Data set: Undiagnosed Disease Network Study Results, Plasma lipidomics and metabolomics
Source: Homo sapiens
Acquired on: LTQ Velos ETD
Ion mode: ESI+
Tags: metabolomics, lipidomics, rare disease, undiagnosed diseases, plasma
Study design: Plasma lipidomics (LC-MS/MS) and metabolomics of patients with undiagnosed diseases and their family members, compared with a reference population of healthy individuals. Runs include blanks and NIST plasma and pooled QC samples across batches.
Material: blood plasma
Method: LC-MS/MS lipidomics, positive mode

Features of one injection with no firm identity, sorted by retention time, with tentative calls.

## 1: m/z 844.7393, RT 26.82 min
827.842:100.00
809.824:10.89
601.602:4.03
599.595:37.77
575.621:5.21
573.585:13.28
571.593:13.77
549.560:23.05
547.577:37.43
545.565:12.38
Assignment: Best ion formula, uncertain: C53H98NO6+.

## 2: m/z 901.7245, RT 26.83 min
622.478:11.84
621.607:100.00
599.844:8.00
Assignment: The ion is C57H98NaO6+. This scan alone may not settle the call.

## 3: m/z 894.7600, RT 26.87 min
877.816:94.04
859.789:6.78
649.589:6.95
623.597:9.59 "C40H79O4+"
621.537:28.64
599.580:11.45
597.551:10.42 "C40H71NO2+•"
595.550:8.02
575.575:68.70 "C39H75O2+"
573.576:37.04
549.538:100.00 "C40H69+"
547.534:5.43
313.324:5.71
311.267:6.70
285.232:4.18
Assignment: Best ion formula, uncertain: C57H100NO6+.

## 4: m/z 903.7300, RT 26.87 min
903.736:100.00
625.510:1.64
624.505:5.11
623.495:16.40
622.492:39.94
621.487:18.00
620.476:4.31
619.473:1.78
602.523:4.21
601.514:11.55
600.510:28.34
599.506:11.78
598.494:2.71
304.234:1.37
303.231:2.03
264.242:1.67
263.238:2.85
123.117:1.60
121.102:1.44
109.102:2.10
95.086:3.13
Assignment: By mass alone: 109.102 C8H13+, 95.086 C7H11+.

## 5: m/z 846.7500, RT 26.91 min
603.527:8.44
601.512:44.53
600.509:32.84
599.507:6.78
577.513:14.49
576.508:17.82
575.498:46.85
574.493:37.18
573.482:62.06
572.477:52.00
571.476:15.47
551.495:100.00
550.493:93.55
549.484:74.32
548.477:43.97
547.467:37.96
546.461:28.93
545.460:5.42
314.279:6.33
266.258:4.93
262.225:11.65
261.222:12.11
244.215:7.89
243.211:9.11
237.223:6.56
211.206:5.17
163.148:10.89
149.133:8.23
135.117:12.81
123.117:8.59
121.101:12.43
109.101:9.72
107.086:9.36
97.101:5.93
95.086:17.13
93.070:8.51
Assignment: The ion is C53H98NO6+. What was isolated is the M+2 isotope of that ion.

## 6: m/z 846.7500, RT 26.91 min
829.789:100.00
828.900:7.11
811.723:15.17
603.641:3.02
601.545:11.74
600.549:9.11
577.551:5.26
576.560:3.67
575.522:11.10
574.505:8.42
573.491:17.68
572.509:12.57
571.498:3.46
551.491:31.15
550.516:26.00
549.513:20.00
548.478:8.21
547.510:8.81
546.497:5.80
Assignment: Best ion formula, uncertain: C53H98NO6+. What was isolated is the M+2 isotope of that ion.

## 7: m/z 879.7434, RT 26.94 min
879.748:100.00 "C57H99O6+ (precursor)"
862.739:39.60 "C57H98O5+•"
618.517:9.25
616.502:22.52
615.499:14.48 "C39H67O5+"
614.489:17.27 "C39H66O5+•"
600.509:49.88 "C39H68O4+•"
599.504:29.98 "C39H67O4+"
598.493:99.12
597.489:47.46 "C39H65O4+"
544.482:21.19
543.478:12.66 "C36H63O3+"
542.467:37.60
541.464:24.66 "C36H61O3+"
526.473:18.29
525.466:11.11 "C36H61O2+"
524.456:35.96
523.452:25.54 "C36H59O2+"
340.294:16.02
339.290:28.15 "C21H39O3+"
337.275:11.07 "C21H37O3+"
265.253:10.13 "C18H33O+"
175.149:8.09 "C13H19+"
161.133:9.37 "C12H17+"
149.133:15.15 "C11H17+"
147.117:10.85 "C11H15+"
137.133:8.50 "C10H17+"
135.117:20.26 "C10H15+"
133.101:9.63 "C10H13+"
123.117:14.36 "C9H15+"
121.101:22.13 "C9H13+"
109.101:22.96 "C8H13+"
107.086:11.49 "C8H11+"
97.101:11.96 "C7H13+"
95.086:30.98 "C7H11+"
93.070:9.48 "C7H9+"
Assignment: The ion is C57H99O6+. Class: Glycerolipids. Confidence 0.99.

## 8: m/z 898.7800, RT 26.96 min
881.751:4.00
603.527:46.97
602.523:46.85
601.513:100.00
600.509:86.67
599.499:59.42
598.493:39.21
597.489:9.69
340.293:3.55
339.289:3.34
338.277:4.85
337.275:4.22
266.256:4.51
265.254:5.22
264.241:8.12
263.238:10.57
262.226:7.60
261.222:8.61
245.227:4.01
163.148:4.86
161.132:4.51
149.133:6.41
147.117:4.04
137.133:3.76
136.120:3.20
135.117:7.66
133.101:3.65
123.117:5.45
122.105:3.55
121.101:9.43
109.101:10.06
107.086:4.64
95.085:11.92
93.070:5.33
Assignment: The ion is C57H102NO6+. What was isolated is the M+2 isotope of that ion.

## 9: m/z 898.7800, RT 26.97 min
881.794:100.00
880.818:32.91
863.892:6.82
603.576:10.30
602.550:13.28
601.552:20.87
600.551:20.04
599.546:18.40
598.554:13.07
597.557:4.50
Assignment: Best ion formula, uncertain: C57H102NO6+. What was isolated is the M+2 isotope of that ion.

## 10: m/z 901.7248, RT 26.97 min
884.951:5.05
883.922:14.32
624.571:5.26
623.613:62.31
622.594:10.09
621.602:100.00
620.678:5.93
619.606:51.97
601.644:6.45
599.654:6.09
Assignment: The ion is C57H98NaO6+. This scan alone may not settle the call.

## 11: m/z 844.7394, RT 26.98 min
827.790:100.00
809.790:15.93
603.608:8.37 "C41H79O2+"
601.600:6.02
599.573:14.00
577.584:4.25
575.550:11.87
573.564:21.86 "C39H73O2+"
571.528:31.81 "C35H71O5+"
549.542:73.73 "C40H69+"
547.535:13.44
545.533:11.76 "C37H69O2+"
523.598:3.66
261.268:4.61
Assignment: The ion is C53H98NO6+. Class: Glycerolipids. Confidence 0.93.

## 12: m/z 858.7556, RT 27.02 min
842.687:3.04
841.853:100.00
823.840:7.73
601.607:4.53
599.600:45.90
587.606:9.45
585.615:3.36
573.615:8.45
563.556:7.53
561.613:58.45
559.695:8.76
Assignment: Best ion formula, uncertain: C54H100NO6+.

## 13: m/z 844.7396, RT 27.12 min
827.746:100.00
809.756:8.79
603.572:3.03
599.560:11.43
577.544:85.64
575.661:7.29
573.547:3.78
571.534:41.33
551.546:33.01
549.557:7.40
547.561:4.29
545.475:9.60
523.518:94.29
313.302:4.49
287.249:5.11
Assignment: Best ion formula, uncertain: C53H98NO6+.

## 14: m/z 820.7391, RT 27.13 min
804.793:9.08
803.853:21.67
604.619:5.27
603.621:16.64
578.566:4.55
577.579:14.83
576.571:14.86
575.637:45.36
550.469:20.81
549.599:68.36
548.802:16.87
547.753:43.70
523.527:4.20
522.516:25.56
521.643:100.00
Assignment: The ion is C51H98NO6+. This scan alone may not settle the call.

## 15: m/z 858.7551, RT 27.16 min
841.803:100.00
823.808:14.03
601.566:61.43
599.566:24.89 "C40H73NO2+•"
587.577:3.92
585.534:17.09
577.579:3.54
575.575:5.47 "C39H75O2+"
573.533:11.71
563.528:41.19
561.544:31.52
559.545:21.79 "C38H71O2+"
Assignment: Best ion formula, uncertain: C54H100NO6+. Confidence 0.79.

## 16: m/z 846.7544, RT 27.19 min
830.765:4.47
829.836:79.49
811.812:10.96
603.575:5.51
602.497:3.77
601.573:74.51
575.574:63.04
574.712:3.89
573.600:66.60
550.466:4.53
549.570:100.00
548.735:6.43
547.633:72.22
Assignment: Best ion formula, uncertain: C53H100NO6+.
